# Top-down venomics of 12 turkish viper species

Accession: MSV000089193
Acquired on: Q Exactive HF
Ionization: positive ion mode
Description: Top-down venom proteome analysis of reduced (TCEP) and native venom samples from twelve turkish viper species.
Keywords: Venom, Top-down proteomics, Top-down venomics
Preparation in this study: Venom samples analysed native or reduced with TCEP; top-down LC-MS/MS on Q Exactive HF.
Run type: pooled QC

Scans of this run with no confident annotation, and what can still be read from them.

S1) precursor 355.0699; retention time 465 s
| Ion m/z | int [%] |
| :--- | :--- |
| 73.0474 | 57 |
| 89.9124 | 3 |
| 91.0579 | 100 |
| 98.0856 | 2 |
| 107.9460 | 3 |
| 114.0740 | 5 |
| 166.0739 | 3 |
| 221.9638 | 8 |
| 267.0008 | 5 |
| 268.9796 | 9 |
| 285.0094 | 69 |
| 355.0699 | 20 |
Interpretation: Reads as siloxane background ion. (p = 0.95)

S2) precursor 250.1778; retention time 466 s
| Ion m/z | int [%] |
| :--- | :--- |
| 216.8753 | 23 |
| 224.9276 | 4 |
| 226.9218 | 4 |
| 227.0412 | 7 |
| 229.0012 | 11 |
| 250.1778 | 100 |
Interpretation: Composition C13H25NNaO2+; not identified further. Another ion of the same compound would help confirm this.

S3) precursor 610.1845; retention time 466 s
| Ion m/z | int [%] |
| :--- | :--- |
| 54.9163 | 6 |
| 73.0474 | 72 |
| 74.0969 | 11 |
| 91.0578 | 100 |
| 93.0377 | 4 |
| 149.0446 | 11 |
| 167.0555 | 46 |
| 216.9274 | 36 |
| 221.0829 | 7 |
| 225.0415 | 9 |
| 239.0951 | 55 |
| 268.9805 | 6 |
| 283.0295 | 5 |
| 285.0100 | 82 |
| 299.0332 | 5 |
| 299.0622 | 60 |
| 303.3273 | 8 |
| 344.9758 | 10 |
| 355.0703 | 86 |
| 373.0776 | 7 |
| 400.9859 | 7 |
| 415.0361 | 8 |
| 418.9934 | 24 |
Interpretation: Reads as siloxane background ion. (p = 0.95)
